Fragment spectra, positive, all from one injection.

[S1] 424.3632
89.0602   1000 / 133.0860   532 / 169.0260   257 / 407.3364   219 "C22H47O6+ (loss of NH3)" / 239.1487   200 "C10H23O6+" / 85.1017   182 "C6H13+" / 177.1121   116 / 313.2733   107 "C19H37O3+" / 113.0001   101 / 408.3398   75
What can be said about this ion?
[M+NH4]+ of C22H46O6; probably Laureth-5, CCCCCCCCCCCCOCCOCCOCCOCCOCCO or a near isomer. Likely class: Organooxygen compounds. Elutes at 5.6 min.
Candidates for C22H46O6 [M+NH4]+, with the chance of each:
Laureth-5, CCCCCCCCCCCCOCCOCCOCCOCCOCCO 0.80
not listed 0.20

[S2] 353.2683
261.2212   1000 "C18H29O+ (loss of C3H8O3)" / 81.0705   727 "C6H9+" / 95.0860   693 "C7H11+" / 109.1015   493 "C8H13+" / 121.1014   417 "C9H13+" / 135.1169   406 "C10H15+" / 93.0704   362 "C7H9+" / 243.2107   357 "C18H27+" / 107.0858   354 "C8H11+" / 149.1325   332 "C11H17+"
What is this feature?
A weak lead: MG 18:3, C21H36O4, [M+H]+. Elutes at 5.4 min.

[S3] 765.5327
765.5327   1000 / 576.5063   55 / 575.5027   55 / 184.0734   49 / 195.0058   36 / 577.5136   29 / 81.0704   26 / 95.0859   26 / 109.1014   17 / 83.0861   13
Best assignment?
Fragments with one fitting formula: 109.1014 C8H13+, 95.0859 C7H11+, 83.0861 C6H11+, 81.0704 C6H9+. Elutes at 5.7 min.

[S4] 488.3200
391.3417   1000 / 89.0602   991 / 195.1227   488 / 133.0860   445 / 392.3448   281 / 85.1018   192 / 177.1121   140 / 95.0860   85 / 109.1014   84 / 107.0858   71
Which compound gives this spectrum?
Fragments with one fitting formula: 133.0860 C6H13O3+, 109.1014 C8H13+, 107.0858 C8H11+, 95.0860 C7H11+, 89.0602 C4H9O2+, 85.1018 C6H13+. Candidate ion formulas, none certain: C23H47NNaO8+ (91% of fragment height). Elutes at 5.7 min.

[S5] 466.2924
337.2735   1000 "C21H37O3+" / 169.0260   374 "C4H10O5P+" / 338.2771   279 / 89.0602   243 "C4H9O2+" / 113.0002   204 "CH6O4P+" / 81.0705   201 "C6H9+" / 95.0860   179 "C7H11+" / 133.0860   165 "C6H13O3+" / 109.1015   119 "C8H13+" / 283.1748   113
Identity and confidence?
[M+NH4]+ of C22H41O7P; a weak lead is CCCCCC=CCC=CCCCCCCCC(=O)OCC(O)COP(=O)(O)OC or something close to it. Likely class: Glycerophospholipids. Elutes at 5.5 min.
Candidates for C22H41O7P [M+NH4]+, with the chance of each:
CCCCCC=CCC=CCCCCCCCC(=O)OCC(O)COP(=O)(O)OC 0.50
CCCCCC=CCC=CCCCCCCCC(=O)OC(CO)COP(=O)(O)OC (in silico) 0.04
not listed 0.46

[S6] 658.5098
89.0602   1000 "C4H9O2+" / 133.0860   546 "C6H13O3+" / 177.1121   176 "C8H17O4+" / 85.1018   146 "C6H13+" / 87.0446   77 "C4H7O2+" / 117.0913   76 "C6H13O2+" / 271.2628   52 "C17H35O2+" / 90.0635   41 / 641.4831   40 / 134.0895   35
Which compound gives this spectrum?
[M+NH4]+ of C33H68O11; a weak lead is C13-Alcohol-10-ethoxylate, CCCCCCCCCCCCCOCCOCCOCCOCCOCCOCCOCCOCCOCCOCCO or something close to it. Likely class: Organooxygen compounds. Elutes at 5.6 min.
Candidates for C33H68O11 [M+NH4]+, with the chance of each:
C13-Alcohol-10-ethoxylate, CCCCCCCCCCCCCOCCOCCOCCOCCOCCOCCOCCOCCOCCOCCO 0.38
CC(C)CCCCCCCCCCOCCOCCOCCOCCOCCOCCOCCOCCOCCOCCO 0.04
not listed 0.58

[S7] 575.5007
95.0860   1000 "C7H11+" / 81.0705   877 "C6H9+" / 109.1015   457 "C8H13+" / 83.0861   330 "C6H11+" / 85.1018   300 "C6H13+" / 123.1169   242 "C9H15+" / 93.0704   226 "C7H9+" / 97.1017   190 "C7H13+" / 121.1013   174 "C9H13+" / 107.0858   173 "C8H11+"
What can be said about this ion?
Best ion formula, uncertain: C37H67O4+. This spectrum alone may not be enough to confirm it. Elutes at 5.5 min.

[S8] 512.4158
89.0602   1000 "C4H9O2+" / 133.0859   566 "C6H13O3+" / 177.1120   177 "C8H17O4+" / 85.1017   174 "C6H13+" / 495.3889   113 "C26H55O8+ (loss of NH3)" / 327.2010   94 "C14H31O8+" / 257.2472   61 "C16H33O2+" / 117.0912   54 "C6H13O2+" / 90.0635   49 / 496.3928   47
What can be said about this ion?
[M+NH4]+ of C26H54O8; probably Dodecylheptaglycol, CCCCCCCCCCCCOCCOCCOCCOCCOCCOCCOCCO or a near isomer. Likely class: Organooxygen compounds. Elutes at 5.5 min.
Candidates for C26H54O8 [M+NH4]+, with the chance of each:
Dodecylheptaglycol, CCCCCCCCCCCCOCCOCCOCCOCCOCCOCCOCCO 0.70
not listed 0.30

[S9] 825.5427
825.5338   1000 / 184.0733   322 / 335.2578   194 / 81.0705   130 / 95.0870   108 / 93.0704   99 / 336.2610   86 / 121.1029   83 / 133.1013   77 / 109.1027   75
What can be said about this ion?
Fragments with one fitting formula: 133.1013 C10H13+, 93.0704 C7H9+, 81.0705 C6H9+. Elutes at 5.7 min.

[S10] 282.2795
83.0862   1000 "C6H11+" / 97.1016   898 "C7H13+" / 95.0861   821 "C7H11+" / 81.0705   642 "C6H9+" / 247.2419   584 "C18H31+ (loss of H2O + NH3)" / 111.1172   582 "C8H15+" / 121.1014   548 "C9H13+" / 265.2527   529 "C18H33O+ (loss of NH3)" / 109.1015   524 "C8H13+" / 135.1168   467 "C10H15+"
Annotation?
A weak lead: FA 18:1 amide, C18H35NO, [M+H]+. Elutes at 5.7 min.

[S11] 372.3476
283.2628   1000 "C18H35O2+ (loss of C4H11NO)" / 372.3469   280 "C22H46NO3+ precursor" / 284.2662   245 / 115.0869   41 / 95.0860   22 / 285.2688   21
What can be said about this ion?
[M]+ of C22H46NO3; probably 2-hexadecanoyloxyethyl-(2-hydroxyethyl)-dimethylazanium, CCCCCCCCCCCCCCCC(=O)OCC[N+](C)(C)CCO or a near isomer. Elutes at 5.5 min.
Candidates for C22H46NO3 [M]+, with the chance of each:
2-hexadecanoyloxyethyl-(2-hydroxyethyl)-dimethylazanium, CCCCCCCCCCCCCCCC(=O)OCC[N+](C)(C)CCO 0.81
not listed 0.19

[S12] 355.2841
81.0705   1000 "C6H9+" / 95.0860   998 "C7H11+" / 109.1015   697 "C8H13+" / 263.2368   577 "C18H31O+ (loss of C3H8O3)" / 245.2263   556 "C18H29+" / 337.2735   416 "C21H37O3+ (loss of H2O)" / 121.1014   414 "C9H13+" / 123.1170   385 "C9H15+" / 83.0861   322 "C6H11+" / 133.1013   311 "C10H13+"
Identity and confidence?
Likely formula C21H38O4 ([M+H]+, ion C21H39O4+). Elutes at 5.6 min.

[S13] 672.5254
89.0602   1000 "C4H9O2+" / 133.0860   570 "C6H13O3+" / 177.1121   189 "C8H17O4+" / 85.1018   158 "C6H13+" / 117.0912   80 "C6H13O2+" / 87.0446   79 "C4H7O2+" / 285.2788   52 "C18H37O2+" / 97.1016   48 "C7H13+" / 83.0861   39 / 90.0635   38
What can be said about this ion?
Likely formula C34H70O11 ([M+NH4]+, ion C34H74NO11+). Likely class: Organooxygen compounds. Elutes at 5.7 min.
Candidates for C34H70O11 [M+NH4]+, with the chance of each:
CCCCCCCCCCCCCCOCCOCCOCCOCCOCCOCCOCCOCCOCCOCCO 0.28
CCCCCCCCCCCCC(C)OCCOCCOCCOCCOCCOCCOCCOCCOCCOCCO (in silico) 0.05
not listed 0.67

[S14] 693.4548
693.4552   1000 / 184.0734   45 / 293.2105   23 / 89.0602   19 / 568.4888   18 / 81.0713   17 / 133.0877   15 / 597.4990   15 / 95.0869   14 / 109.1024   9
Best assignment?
Fragments with one fitting formula: 89.0602 C4H9O2+. Elutes at 5.8 min.

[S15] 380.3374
89.0602   1000 / 133.0860   393 / 195.1227   392 "C8H19O5+" / 363.3107   347 "C20H43O5+ (loss of NH3)" / 85.1018   182 "C6H13+" / 177.1123   107 / 364.3136   104 / 107.0706   73 "C4H11O3+" / 151.0965   73 "C6H15O4+" / 335.1664   62
What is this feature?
[M+NH4]+ of C20H42O5; probably 3,6,9,12-Tetraoxatetracosan-1-ol, CCCCCCCCCCCCOCCOCCOCCOCCO or a near isomer. Likely class: Organooxygen compounds. Elutes at 5.6 min.
Candidates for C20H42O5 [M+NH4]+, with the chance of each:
3,6,9,12-Tetraoxatetracosan-1-ol, CCCCCCCCCCCCOCCOCCOCCOCCO 0.81
2-[2-[2-[2-(3-methylundecoxy)ethoxy]ethoxy]ethoxy]ethanol, CCCCCCCCC(C)CCOCCOCCOCCOCCO 0.06
not listed 0.13

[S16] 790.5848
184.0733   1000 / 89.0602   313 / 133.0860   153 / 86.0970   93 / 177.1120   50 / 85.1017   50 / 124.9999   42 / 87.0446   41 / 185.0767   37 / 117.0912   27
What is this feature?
Fragments with one fitting formula: 133.0860 C6H13O3+, 89.0602 C4H9O2+, 86.0970 C5H12N+. Elutes at 5.6 min.

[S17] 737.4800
737.4806   1000 "C36H74KO12+ precursor" / 597.4873   183 "C34H70KO5+" / 95.0860   56 "C7H11+" / 81.0705   54 "C6H9+" / 164.0081   53 / 598.4911   52 / 120.9662   42 / 93.0704   36 "C7H9+" / 79.0549   32 "C6H7+" / 109.1016   30 "C8H13+"
Identity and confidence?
Best ion formula, uncertain: C36H74KO12+. Another ion of the same compound would help confirm this. Elutes at 5.7 min.

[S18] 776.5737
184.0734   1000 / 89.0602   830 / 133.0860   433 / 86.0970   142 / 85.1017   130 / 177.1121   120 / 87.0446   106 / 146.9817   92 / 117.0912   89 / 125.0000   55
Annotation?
Fragments with one fitting formula: 133.0860 C6H13O3+, 117.0912 C6H13O2+, 89.0602 C4H9O2+, 87.0446 C4H7O2+, 86.0970 C5H12N+, 85.1017 C6H13+. Elutes at 5.5 min.

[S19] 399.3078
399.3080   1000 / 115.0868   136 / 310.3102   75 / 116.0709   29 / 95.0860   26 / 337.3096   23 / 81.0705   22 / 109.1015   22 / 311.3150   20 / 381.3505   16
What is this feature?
The ion is C21H44NaO5+. Another ion of the same compound would help confirm this. Elutes at 5.7 min.

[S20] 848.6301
89.0602   1000 "C4H9O2+" / 133.0860   543 "C6H13O3+" / 184.0733   185 "C9H12O4+•" / 177.1121   171 "C8H17O4+" / 85.1017   158 "C6H13+" / 87.0455   138 / 117.0927   111 / 97.1017   50 "C7H13+" / 90.0636   42 / 131.0722   38
Annotation?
Likely formula C42H86O15 ([M+NH4]+, ion C42H90NO15+). Likely class: Organooxygen compounds. Elutes at 5.7 min.
Candidates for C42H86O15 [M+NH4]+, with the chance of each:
CCCCCCCCCCCCCCOCCOCCOCCOCCOCCOCCOCCOCCOCCOCCOCCOCCOCCOCCO 0.47
not listed 0.53

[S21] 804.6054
89.0602   1000 "C4H9O2+" / 146.9817   957 / 133.0860   515 "C6H13O3+" / 86.0970   407 / 621.4843   244 / 623.4994   237 / 184.0733   185 "C9H12O4+•" / 177.1120   177 "C8H17O4+" / 85.1017   167 "C6H13+" / 747.4917   146
Annotation?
The ion is C40H86NO14+. This scan alone may not settle the call. Elutes at 5.7 min.

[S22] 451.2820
339.2891   1000 "C21H39O3+" / 169.0260   414 "C4H10O5P+" / 340.2924   309 / 113.0001   251 "CH6O4P+" / 89.0602   154 "C4H9O2+" / 95.0860   150 "C7H11+" / 83.0861   136 "C6H11+" / 81.0705   125 "C6H9+" / 97.1016   104 "C7H13+" / 121.1013   94 "C9H13+"
What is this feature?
[M+H]+ of C22H43O7P; a weak lead is CCCCCCCCC=CCCCCCCCC(=O)OCC(O)COP(=O)(O)OC or something close to it. Likely class: Glycerophospholipids. Elutes at 5.6 min.
Candidates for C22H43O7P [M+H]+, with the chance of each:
CCCCCCCCC=CCCCCCCCC(=O)OCC(O)COP(=O)(O)OC 0.63
CCCCCCCCC=CCCCCCCCC(=O)OC(CO)COP(=O)(O)OC 0.08
not listed 0.29

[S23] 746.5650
89.0602   1000 "C4H9O2+" / 133.0859   498 "C6H13O3+" / 184.0733   250 "C9H12O4+•" / 85.1017   182 "C6H13+" / 575.5028   178 / 177.1121   148 "C8H17O4+" / 87.0445   113 "C4H7O2+" / 95.0860   108 "C7H11+" / 81.0704   103 "C6H9+" / 117.0912   81 "C6H13O2+"
What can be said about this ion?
Likely formula C37H76O13 ([M+NH4]+, ion C37H80NO13+). Elutes at 5.6 min.
Candidates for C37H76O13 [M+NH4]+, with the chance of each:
CCCCCCCCCCCCCOCCOCCOCCOCCOCCOCCOCCOCCOCCOCCOCCOCCO 0.37
CC(C)CCCCCCCCCCOCCOCCOCCOCCOCCOCCOCCOCCOCCOCCOCCOCCO 0.04
not listed 0.59

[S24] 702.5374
89.0602   1000 "C4H9O2+" / 133.0859   567 "C6H13O3+" / 184.0733   280 "C9H12O4+•" / 177.1120   195 "C8H17O4+" / 85.1017   164 "C6H13+" / 575.5023   122 / 87.0446   101 "C4H7O2+" / 573.4871   88 / 117.0912   82 "C6H13O2+" / 271.2629   54 "C17H35O2+"
Identity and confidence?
Best ion formula, uncertain: C35H76NO12+. Elutes at 5.6 min.
Candidates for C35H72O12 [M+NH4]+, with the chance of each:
CCCCCCCCCCCCCOCCOCCOCCOCCOCCOCCOCCOCCOCCOCCOCCO 0.52
not listed 0.48

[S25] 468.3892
89.0602   1000 / 133.0860   528 / 339.2892   246 "C21H39O3+" / 451.3628   173 "C24H51O7+ (loss of NH3)" / 85.1018   168 "C6H13+" / 177.1121   167 / 283.1750   144 "C12H27O7+" / 340.2928   79 / 169.0260   79 / 257.2474   77 "C16H33O2+"
What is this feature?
Likely formula C24H50O7 ([M+NH4]+, ion C24H54NO7+). Likely class: Organooxygen compounds. Elutes at 5.6 min.
Candidates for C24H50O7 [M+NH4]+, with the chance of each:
Hexaethylene glycol monododecyl ether, CCCCCCCCCCCCOCCOCCOCCOCCOCCOCCO 0.38
CCCCCCCCCCC(C)OCCOCCOCCOCCOCCOCCO (in silico) 0.05
not listed 0.57

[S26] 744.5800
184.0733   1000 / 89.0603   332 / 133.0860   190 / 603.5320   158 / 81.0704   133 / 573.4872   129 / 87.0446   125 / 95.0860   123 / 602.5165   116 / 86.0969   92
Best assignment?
Fragments with one fitting formula: 133.0860 C6H13O3+, 95.0860 C7H11+, 89.0603 C4H9O2+, 87.0446 C4H7O2+, 86.0969 C5H12N+, 81.0704 C6H9+. Elutes at 5.7 min.

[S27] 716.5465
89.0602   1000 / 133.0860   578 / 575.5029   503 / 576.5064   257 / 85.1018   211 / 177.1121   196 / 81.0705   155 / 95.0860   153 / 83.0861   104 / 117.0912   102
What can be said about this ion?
Fragments with one fitting formula: 133.0860 C6H13O3+, 117.0912 C6H13O2+, 95.0860 C7H11+, 89.0602 C4H9O2+, 85.1018 C6H13+, 83.0861 C6H11+, 81.0705 C6H9+. Elutes at 5.7 min.

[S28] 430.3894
311.2941   1000 "C20H39O2+" / 312.2974   257 / 430.3887   244 "C25H52NO4+ precursor"
Annotation?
[M]+ of C25H52NO4; a weak lead is bis(2-hydroxyethyl)-methyl-(2-octadecanoyloxyethyl)azanium, CCCCCCCCCCCCCCCCCC(=O)OCC[N+](C)(CCO)CCO or something close to it. Elutes at 5.7 min.
Candidates, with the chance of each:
bis(2-hydroxyethyl)-methyl-(2-octadecanoyloxyethyl)azanium, CCCCCCCCCCCCCCCCCC(=O)OCC[N+](C)(CCO)CCO as [M]+ 0.62
2-(2-prop-2-enoxyethoxy)ethyl octadecanoate, C=CCOCCOCCOC(=O)CCCCCCCCCCCCCCCCC as [M+NH4]+ 0.04
2-[2-[2-(methylamino)ethoxy]ethoxy]ethyl octadecanoate, CCCCCCCCCCCCCCCCCC(=O)OCCOCCOCCNC as [M+H]+ 0.03
not listed 0.31

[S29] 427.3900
324.3258   1000 "C21H42NO+" / 309.2786   372 "C20H37O2+" / 325.3291   277 / 95.0860   65 "C7H11+" / 310.2815   61 / 81.0705   48 "C6H9+" / 83.0861   44 "C6H11+" / 109.1027   37 / 97.1016   33 / 135.1168   28
What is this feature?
[M+H]+ of C25H50N2O3; a weak lead is carboxymethyl-dimethyl-[3-(octadecanoylamino)propyl]azanium, CCCCCCCCCCCCCCCCCC(=O)NCCC[N+](C)(C)CC(=O)[O-] or something close to it. Elutes at 5.5 min.
Candidates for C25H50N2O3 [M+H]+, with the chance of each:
carboxymethyl-dimethyl-[3-(octadecanoylamino)propyl]azanium, CCCCCCCCCCCCCCCCCC(=O)NCCC[N+](C)(C)CC(=O)[O-] 0.63
CC(C)CCCCCCCCCCCCCCC(=O)NCCC[N+](C)(C)CC(=O)[O-] 0.06
not listed 0.31

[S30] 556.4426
89.0602   1000 "C4H9O2+" / 133.0860   570 "C6H13O3+" / 177.1121   194 "C8H17O4+" / 85.1017   171 "C6H13+" / 539.4150   86 "C28H59O9+ (loss of NH3)" / 257.2472   81 "C16H33O2+" / 117.0912   66 "C6H13O2+" / 371.2274   54 "C16H35O9+" / 87.0446   51 "C4H7O2+" / 134.0893   45
Which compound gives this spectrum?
[M+NH4]+ of C28H58O9; a weak lead is Octaethylene glycol monododecyl ether, CCCCCCCCCCCCOCCOCCOCCOCCOCCOCCOCCOCCO or something close to it. Likely class: Organooxygen compounds. Elutes at 5.5 min.
Candidates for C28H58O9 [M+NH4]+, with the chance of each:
Octaethylene glycol monododecyl ether, CCCCCCCCCCCCOCCOCCOCCOCCOCCOCCOCCOCCO 0.58
not listed 0.42

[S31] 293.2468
95.0860   1000 "C7H11+" / 81.0705   763 "C6H9+" / 109.1014   547 "C8H13+" / 123.1171   317 "C9H15+" / 121.1014   234 "C9H13+" / 83.0861   201 "C6H11+" / 97.1017   178 "C7H13+" / 107.0859   172 "C8H11+" / 135.1168   163 "C10H15+" / 137.1323   159 "C10H17+"
What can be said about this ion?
A weak lead: FA 18:3 methyl ester, C19H32O2, [M+H]+. Elutes at 5.6 min.

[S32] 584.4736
89.0602   1000 "C4H9O2+" / 133.0860   546 "C6H13O3+" / 177.1120   181 "C8H17O4+" / 85.1017   164 "C6H13+" / 567.4462   61 "C30H63O9+ (loss of NH3)" / 371.2274   59 "C16H35O9+" / 117.0912   57 "C6H13O2+" / 285.2786   49 "C18H37O2+" / 97.1016   47 "C7H13+" / 87.0446   47 "C4H7O2+"
What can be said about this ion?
[M+NH4]+ of C30H62O9; a weak lead is CCCCCCCCCCCCCCOCCOCCOCCOCCOCCOCCOCCOCCO or something close to it. Likely class: Organooxygen compounds. Elutes at 5.8 min.
Candidates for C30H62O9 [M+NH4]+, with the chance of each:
CCCCCCCCCCCCCCOCCOCCOCCOCCOCCOCCOCCOCCO 0.65
not listed 0.35

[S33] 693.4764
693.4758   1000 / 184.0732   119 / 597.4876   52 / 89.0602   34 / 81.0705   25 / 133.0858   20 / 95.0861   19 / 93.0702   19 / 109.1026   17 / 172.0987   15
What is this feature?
Fragments with one fitting formula: 95.0861 C7H11+, 93.0702 C7H9+, 89.0602 C4H9O2+, 81.0705 C6H9+. Elutes at 5.5 min.

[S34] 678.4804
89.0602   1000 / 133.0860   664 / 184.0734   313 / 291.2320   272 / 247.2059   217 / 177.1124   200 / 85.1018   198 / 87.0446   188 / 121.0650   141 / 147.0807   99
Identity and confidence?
Fragments with one fitting formula: 133.0860 C6H13O3+, 121.0650 C8H9O+, 89.0602 C4H9O2+, 87.0446 C4H7O2+, 85.1018 C6H13+. Elutes at 5.4 min.

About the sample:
Species: Zea mays
Instrument: Q-Exactive
Method: Q-Exactive LC-MS/MS
Health: infected
Project: 3D-Maize I
Tags: Maize, Metabolomics, LC-MS/MS
